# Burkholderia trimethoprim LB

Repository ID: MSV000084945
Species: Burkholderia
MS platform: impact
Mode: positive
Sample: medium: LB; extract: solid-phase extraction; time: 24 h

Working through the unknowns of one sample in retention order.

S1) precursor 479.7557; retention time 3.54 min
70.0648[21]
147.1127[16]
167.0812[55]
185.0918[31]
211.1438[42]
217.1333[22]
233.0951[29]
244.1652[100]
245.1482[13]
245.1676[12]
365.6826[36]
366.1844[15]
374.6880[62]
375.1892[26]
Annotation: Low-mass fragments fit 147.1127 C6H15N2O2+, 70.0648 C4H8N+. No formula scored well. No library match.

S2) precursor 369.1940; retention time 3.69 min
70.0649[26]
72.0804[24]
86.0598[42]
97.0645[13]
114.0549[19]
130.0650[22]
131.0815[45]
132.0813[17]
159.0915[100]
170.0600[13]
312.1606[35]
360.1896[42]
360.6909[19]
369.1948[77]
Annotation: Low-mass fragments fit 159.0915 C10H11N2+, 132.0813 C9H10N+, 131.0815 C5H11N2O2+, 130.0650 C9H8N+, 114.0549 C5H8NO2+, 86.0598 C4H8NO+, 72.0804 C4H10N+, 70.0649 C4H8N+. No formula scored well. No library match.

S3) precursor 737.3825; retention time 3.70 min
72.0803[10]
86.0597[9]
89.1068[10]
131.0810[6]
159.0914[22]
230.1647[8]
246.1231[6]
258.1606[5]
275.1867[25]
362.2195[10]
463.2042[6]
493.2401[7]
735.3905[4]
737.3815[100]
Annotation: Low-mass fragments fit 159.0914 C10H11N2+, 131.0810 C5H11N2O2+, 89.1068 C4H13N2+, 86.0597 C4H8NO+, 72.0803 C4H10N+. No formula scored well. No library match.

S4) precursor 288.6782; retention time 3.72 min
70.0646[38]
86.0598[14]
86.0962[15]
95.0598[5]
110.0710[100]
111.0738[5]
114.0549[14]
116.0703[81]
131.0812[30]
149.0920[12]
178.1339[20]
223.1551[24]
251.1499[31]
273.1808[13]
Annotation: Low-mass fragments fit 86.0962 C5H12N+, 86.0598 C4H8NO+, 70.0646 C4H8N+. No formula scored well. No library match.

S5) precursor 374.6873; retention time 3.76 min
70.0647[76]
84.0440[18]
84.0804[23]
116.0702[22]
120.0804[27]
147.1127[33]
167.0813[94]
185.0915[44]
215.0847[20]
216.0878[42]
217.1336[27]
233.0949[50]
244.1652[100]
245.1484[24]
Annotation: Low-mass fragments fit 147.1127 C6H15N2O2+, 116.0702 C5H10NO2+, 84.0804 C5H10N+, 84.0440 C4H6NO+, 70.0647 C4H8N+. No formula scored well. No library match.

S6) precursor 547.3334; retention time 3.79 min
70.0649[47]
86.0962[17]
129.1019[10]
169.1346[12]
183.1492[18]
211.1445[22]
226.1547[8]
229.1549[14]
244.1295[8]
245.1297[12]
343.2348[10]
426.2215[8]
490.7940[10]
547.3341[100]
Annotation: Low-mass fragments fit 86.0962 C5H12N+, 70.0649 C4H8N+. No formula scored well. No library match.

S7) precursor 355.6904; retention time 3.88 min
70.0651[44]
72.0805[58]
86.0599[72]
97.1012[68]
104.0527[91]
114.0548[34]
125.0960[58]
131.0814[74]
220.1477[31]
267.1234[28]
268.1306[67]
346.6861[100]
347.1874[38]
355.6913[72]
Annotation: Low-mass fragments fit 131.0814 C5H11N2O2+, 114.0548 C5H8NO2+, 97.1012 C7H13+, 86.0599 C4H8NO+, 72.0805 C4H10N+, 70.0651 C4H8N+. No formula scored well. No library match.

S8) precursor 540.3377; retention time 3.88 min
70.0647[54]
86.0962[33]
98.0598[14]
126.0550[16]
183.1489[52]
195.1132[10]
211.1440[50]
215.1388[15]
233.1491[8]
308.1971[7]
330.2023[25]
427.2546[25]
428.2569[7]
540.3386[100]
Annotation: [M+H]+ of C26H45N5O7; a weak lead is CCC(C)C(N)C(=O)N1CCCC1C(=O)N1CCCC1C(=O)NC(CC(C)C)C(=O)NC(C(=O)O)C(C)O or something close to it. Class: Polypeptides. (p = 0.52).
Ranked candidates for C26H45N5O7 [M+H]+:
  0.28 CCC(C)C(N)C(=O)N1CCCC1C(=O)N1CCCC1C(=O)NC(CC(C)C)C(=O)NC(C(=O)O)C(C)O
  0.03 CCC(C)C(N)C(=O)N1CCCC1C(=O)N1CCCC1C(=O)NC(C(=O)NC(C(=O)O)C(C)O)C(C)CC (in silico)
  0.03 CC(C)CC(N)C(=O)N1CCCC1C(=O)N1CCCC1C(=O)NC(CC(C)C)C(=O)NC(C(=O)O)C(C)O (in silico)
  0.66 other
Peaks:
  70.0647 C4H8N+
  86.0962 C5H12N+
  98.0598 C5H8NO+
  126.0550 C6H8NO2+
  183.1489 C10H19N2O+
  195.1132 C10H15N2O2+
  211.1440 C11H19N2O2+
  215.1388 C10H19N2O3+
  233.1491 C10H21N2O4+
  308.1971 C16H26N3O3+
  330.2023 C15H28N3O5+
  427.2546 C20H35N4O6+ loss of C6H11NO
  540.3386 C26H46N5O7+ (precursor)

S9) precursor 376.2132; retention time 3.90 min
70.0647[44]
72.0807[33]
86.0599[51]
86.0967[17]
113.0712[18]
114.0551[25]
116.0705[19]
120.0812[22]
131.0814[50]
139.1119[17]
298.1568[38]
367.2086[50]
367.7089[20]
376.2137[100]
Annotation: Low-mass fragments fit 139.1119 C9H15O+, 131.0814 C5H11N2O2+, 116.0705 C5H10NO2+, 114.0551 C5H8NO2+, 113.0712 C5H9N2O+, 86.0967 C5H12N+, 86.0599 C4H8NO+, 72.0807 C4H10N+, 70.0647 C4H8N+. No formula scored well. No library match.

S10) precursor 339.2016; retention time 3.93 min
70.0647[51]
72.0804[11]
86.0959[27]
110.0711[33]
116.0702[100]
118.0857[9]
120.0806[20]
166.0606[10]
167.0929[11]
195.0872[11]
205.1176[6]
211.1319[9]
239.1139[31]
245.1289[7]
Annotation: Low-mass fragments fit 118.0857 C5H12NO2+, 116.0702 C5H10NO2+, 110.0711 C5H8N3+, 86.0959 C5H12N+, 72.0804 C4H10N+, 70.0647 C4H8N+. Formula candidates: C16H27N4O4+ (94% of fragment height). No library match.

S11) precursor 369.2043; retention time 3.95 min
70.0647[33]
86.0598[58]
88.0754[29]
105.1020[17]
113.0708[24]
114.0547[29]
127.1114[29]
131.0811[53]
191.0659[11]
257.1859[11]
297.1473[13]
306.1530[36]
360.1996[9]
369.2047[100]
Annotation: Low-mass fragments fit 131.0811 C5H11N2O2+, 114.0547 C5H8NO2+, 113.0708 C5H9N2O+, 105.1020 C4H13N2O+, 88.0754 C4H10NO+, 86.0598 C4H8NO+, 70.0647 C4H8N+. No formula scored well. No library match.

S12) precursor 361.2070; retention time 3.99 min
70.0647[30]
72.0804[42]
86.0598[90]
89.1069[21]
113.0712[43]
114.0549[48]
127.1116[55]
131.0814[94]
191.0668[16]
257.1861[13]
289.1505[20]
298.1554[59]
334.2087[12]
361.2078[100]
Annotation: Low-mass fragments fit 131.0814 C5H11N2O2+, 114.0549 C5H8NO2+, 113.0712 C5H9N2O+, 89.1069 C4H13N2+, 86.0598 C4H8NO+, 72.0804 C4H10N+, 70.0647 C4H8N+. No formula scored well. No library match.

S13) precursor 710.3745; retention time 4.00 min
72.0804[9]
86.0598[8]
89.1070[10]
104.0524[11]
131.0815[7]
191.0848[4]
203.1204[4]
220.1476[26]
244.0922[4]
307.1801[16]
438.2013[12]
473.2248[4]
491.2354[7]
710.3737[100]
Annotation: Likely formula C29H55N7O11S ([M+H]+, ion C29H56N7O11S+). (p = 0.76).
Peaks:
  72.0804 C4H10N+
  86.0598 C4H8NO+
  89.1070 C4H13N2+
  104.0524 C4H10NS+
  131.0815 C5H11N2O2+
  203.1204 C9H19N2OS+
  220.1476 C9H22N3OS+
  244.0922 C9H14N3O5+
  438.2013 C16H32N5O7S+
  473.2248 C20H33N4O9+
  710.3737 C29H56N7O11S+ (precursor)

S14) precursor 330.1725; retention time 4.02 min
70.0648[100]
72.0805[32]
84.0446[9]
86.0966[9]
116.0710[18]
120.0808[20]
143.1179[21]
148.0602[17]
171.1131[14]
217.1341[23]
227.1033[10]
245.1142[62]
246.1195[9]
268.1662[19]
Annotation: Low-mass fragments fit 116.0710 C5H10NO2+, 86.0966 C5H12N+, 84.0446 C4H6NO+, 72.0805 C4H10N+, 70.0648 C4H8N+. No formula scored well. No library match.

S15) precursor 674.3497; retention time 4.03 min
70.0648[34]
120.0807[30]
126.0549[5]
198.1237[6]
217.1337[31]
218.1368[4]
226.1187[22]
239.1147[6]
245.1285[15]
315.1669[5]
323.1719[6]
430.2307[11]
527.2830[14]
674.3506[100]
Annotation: [M+H]+ of C32H47N7O9; probably CC(C)C(NC(=O)C(CO)NC(=O)C(CCC(N)=O)NC(=O)C1CCCN1C(=O)C1CCCN1C(=O)C(N)Cc1ccccc1)C(=O)O or a near isomer. (p = 0.77).
Ranked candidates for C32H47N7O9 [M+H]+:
  0.77 CC(C)C(NC(=O)C(CO)NC(=O)C(CCC(N)=O)NC(=O)C1CCCN1C(=O)C1CCCN1C(=O)C(N)Cc1ccccc1)C(=O)O
  0.23 other
Peaks:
  70.0648 C4H8N+
  126.0549 C6H8NO2+
  198.1237 C9H16N3O2+
  217.1337 C13H17N2O+
  226.1187 C10H16N3O3+
  239.1147 C10H15N4O3+
  245.1285 C14H17N2O2+
  315.1669 C13H23N4O5+
  323.1719 C15H23N4O4+
  527.2830 C23H39N6O8+ loss of C9H9NO
  674.3506 C32H48N7O9+ (precursor)

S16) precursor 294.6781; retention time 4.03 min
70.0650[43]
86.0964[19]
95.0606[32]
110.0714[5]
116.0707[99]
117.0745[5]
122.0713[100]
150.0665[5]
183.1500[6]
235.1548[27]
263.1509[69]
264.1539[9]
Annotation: Low-mass fragments fit 86.0964 C5H12N+, 70.0650 C4H8N+. No formula scored well. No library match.

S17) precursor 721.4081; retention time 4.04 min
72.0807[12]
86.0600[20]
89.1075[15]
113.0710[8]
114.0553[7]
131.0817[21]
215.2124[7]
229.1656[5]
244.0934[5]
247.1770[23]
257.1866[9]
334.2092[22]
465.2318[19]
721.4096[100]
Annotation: Tentative composition C30H57N8O12+. (p = 0.61).
Peaks:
  72.0807 C4H10N+
  86.0600 C4H8NO+
  89.1075 C4H13N2+
  113.0710 C5H9N2O+
  114.0553 C5H8NO2+
  131.0817 C5H11N2O2+
  215.2124 C12H27N2O+
  229.1656 C10H21N4O2+
  247.1770 C10H23N4O3+
  257.1866 C13H25N2O3+
  334.2092 C13H28N5O5+
  721.4096 C30H57N8O12+ (precursor)

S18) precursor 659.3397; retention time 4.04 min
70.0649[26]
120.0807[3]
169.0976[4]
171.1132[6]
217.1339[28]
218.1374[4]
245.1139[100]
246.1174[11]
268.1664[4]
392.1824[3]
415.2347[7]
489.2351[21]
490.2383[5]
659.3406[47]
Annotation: [M+H]+ of C32H46N6O9; probably CC(NC(=O)C(N)C(C)C)C(=O)N1CCCC1C(=O)NC(Cc1ccccc1)C(=O)N1CCCC1C(=O)NC(CCC(=O)O)C(=O)O or a near isomer. (p = 0.79).
Ranked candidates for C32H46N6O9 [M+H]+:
  0.79 CC(NC(=O)C(N)C(C)C)C(=O)N1CCCC1C(=O)NC(Cc1ccccc1)C(=O)N1CCCC1C(=O)NC(CCC(=O)O)C(=O)O
  0.21 other
Peaks:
  70.0649 C4H8N+
  169.0976 C8H13N2O2+
  171.1132 C8H15N2O2+
  217.1339 C13H17N2O+
  415.2347 C22H31N4O4+
  489.2351 C24H33N4O7+ loss of C8H14N2O2
  659.3406 C32H47N6O9+ (precursor)

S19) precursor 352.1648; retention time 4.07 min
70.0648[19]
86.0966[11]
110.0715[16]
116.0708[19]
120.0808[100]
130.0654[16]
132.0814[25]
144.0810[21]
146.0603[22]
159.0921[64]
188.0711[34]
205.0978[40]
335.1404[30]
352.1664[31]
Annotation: [M+H]+ of C20H21N3O3; probably H-phe-trp-oh, NC(Cc1ccccc1)C(=O)NC(Cc1c[nH]c2ccccc12)C(=O)O or a near isomer. (p = 0.79).
Ranked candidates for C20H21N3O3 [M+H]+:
  0.79 H-phe-trp-oh, NC(Cc1ccccc1)C(=O)NC(Cc1c[nH]c2ccccc12)C(=O)O
  0.21 other
Peaks:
  70.0648 C4H8N+
  86.0966 C5H12N+
  110.0715 C5H8N3+
  116.0708 C5H10NO2+
  130.0654 C9H8N+
  132.0814 C9H10N+
  144.0810 C10H10N+
  146.0603 C9H8NO+
  159.0921 C10H11N2+ loss of C10H11NO3
  188.0711 C11H10NO2+ loss of C9H12N2O
  205.0978 C11H13N2O2+ loss of C9H9NO
  335.1404 C20H19N2O3+ loss of NH3
  352.1664 C20H22N3O3+ (precursor)

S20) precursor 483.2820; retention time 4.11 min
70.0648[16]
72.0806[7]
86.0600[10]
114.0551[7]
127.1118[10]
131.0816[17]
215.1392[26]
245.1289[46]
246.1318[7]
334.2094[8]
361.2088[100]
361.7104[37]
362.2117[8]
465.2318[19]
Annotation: Low-mass fragments fit 131.0816 C5H11N2O2+, 127.1118 C8H15O+, 114.0551 C5H8NO2+, 86.0600 C4H8NO+, 72.0806 C4H10N+, 70.0648 C4H8N+. No formula scored well. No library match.

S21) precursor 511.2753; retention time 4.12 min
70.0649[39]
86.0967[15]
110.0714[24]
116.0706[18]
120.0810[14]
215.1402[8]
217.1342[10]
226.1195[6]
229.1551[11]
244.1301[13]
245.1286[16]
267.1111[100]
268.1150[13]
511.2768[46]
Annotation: Low-mass fragments fit 116.0706 C5H10NO2+, 86.0967 C5H12N+, 70.0649 C4H8N+. No formula scored well. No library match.

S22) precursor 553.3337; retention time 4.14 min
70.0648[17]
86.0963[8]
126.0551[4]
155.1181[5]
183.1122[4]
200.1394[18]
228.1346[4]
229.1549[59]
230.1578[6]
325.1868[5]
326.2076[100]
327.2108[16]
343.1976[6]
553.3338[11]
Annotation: [M+H]+ of C26H44N6O7; a weak lead is CCC(C)C(NC(=O)C(N)CC(N)=O)C(=O)N1CCCC1C(=O)N1CCCC1C(=O)NC(CC(C)C)C(=O)O or something close to it. Class: Polypeptides. (p = 0.53).
Ranked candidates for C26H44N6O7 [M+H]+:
  0.30 CCC(C)C(NC(=O)C(N)CC(N)=O)C(=O)N1CCCC1C(=O)N1CCCC1C(=O)NC(CC(C)C)C(=O)O
  0.10 CCC(C)C(NC(=O)C1CCCN1C(=O)C1CCCN1C(=O)C(NC(=O)C(N)CC(N)=O)C(C)CC)C(=O)O (in silico)
  0.60 other
Peaks:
  70.0648 C4H8N+
  86.0963 C5H12N+
  155.1181 C8H15N2O+
  183.1122 C9H15N2O2+
  200.1394 C9H18N3O2+
  229.1549 C11H21N2O3+
  325.1868 C15H25N4O4+
  326.2076 C16H28N3O4+
  343.1976 C15H27N4O5+
  553.3338 C26H45N6O7+ (precursor)

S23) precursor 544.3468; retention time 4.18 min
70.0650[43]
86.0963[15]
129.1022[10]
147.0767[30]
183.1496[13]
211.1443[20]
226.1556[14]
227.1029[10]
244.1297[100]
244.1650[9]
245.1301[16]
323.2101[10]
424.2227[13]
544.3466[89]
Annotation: Low-mass fragments fit 147.0767 C5H11N2O3+, 129.1022 C6H13N2O+, 86.0963 C5H12N+, 70.0650 C4H8N+. No formula scored well. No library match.

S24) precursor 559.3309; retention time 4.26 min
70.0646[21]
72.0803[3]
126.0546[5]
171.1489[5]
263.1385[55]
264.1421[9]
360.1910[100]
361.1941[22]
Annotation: [M+H]+ of C29H43N5O6; probably CC(C)C(N)C(=O)NC(C(=O)N1CCCC1C(=O)N1CCCC1C(=O)NC(Cc1ccccc1)C(=O)O)C(C)C or a near isomer. Class: Polypeptides. What was isolated is the M+1 isotope of that ion. (p = 0.74)

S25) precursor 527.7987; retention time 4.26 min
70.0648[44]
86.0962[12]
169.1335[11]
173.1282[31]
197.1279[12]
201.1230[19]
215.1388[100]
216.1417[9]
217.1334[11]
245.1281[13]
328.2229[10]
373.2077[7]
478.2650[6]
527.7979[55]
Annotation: Low-mass fragments fit 86.0962 C5H12N+, 70.0648 C4H8N+. No formula scored well. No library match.

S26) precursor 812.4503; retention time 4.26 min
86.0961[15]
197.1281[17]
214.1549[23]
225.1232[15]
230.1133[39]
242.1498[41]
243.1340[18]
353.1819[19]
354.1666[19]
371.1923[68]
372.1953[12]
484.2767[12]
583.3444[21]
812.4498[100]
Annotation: Likely formula C36H61N9O12 ([M+H]+, ion C36H62N9O12+). Class: Carboxylic acids and derivatives. (p = 0.81).
Peaks:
  86.0961 C5H12N+
  197.1281 C10H17N2O2+
  214.1549 C10H20N3O2+
  225.1232 C11H17N2O3+
  230.1133 C9H16N3O4+
  242.1498 C11H20N3O3+
  812.4498 C36H62N9O12+ (precursor)

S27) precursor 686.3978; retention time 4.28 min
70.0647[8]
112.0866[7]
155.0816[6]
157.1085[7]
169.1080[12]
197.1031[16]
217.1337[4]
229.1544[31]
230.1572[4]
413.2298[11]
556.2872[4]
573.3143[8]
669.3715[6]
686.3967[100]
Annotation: [M+H]+ of C33H51N9O7; a weak lead is CCC(C)C(NC(=O)C1CCCN1C(=O)C(Cc1ccccc1)NC(=O)C1CCCN1C(=O)CNC(=O)C(N)CCCNC(=N)N)C(=O)O or something close to it. Class: Polypeptides. (p = 0.69).
Ranked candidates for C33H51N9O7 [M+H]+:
  0.69 CCC(C)C(NC(=O)C1CCCN1C(=O)C(Cc1ccccc1)NC(=O)C1CCCN1C(=O)CNC(=O)C(N)CCCNC(=N)N)C(=O)O
  0.31 other
Peaks:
  70.0647 C4H8N+
  112.0866 C5H10N3+
  155.0816 C7H11N2O2+
  157.1085 C6H13N4O+
  169.1080 C7H13N4O+
  197.1031 C8H13N4O2+
  217.1337 C13H17N2O+
  229.1544 C11H21N2O3+
  556.2872 C27H38N7O6+ loss of C6H14N2O
  573.3143 C27H41N8O6+ loss of C6H11NO
  669.3715 C33H49N8O7+ loss of NH3
  686.3967 C33H52N9O7+ (precursor)

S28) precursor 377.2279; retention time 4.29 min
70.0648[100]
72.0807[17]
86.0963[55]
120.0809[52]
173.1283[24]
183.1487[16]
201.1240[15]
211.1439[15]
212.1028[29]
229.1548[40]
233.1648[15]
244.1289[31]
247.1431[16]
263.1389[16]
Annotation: Low-mass fragments fit 86.0963 C5H12N+, 72.0807 C4H10N+, 70.0648 C4H8N+. Formula candidates: C17H33N2O7+ (85% of fragment height). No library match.

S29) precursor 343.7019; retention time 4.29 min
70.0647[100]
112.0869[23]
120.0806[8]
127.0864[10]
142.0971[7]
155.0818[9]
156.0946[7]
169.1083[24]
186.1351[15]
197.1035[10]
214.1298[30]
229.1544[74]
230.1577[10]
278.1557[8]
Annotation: Low-mass fragments fit 142.0971 C6H12N3O+, 112.0869 C5H10N3+, 70.0647 C4H8N+. No formula scored well. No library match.
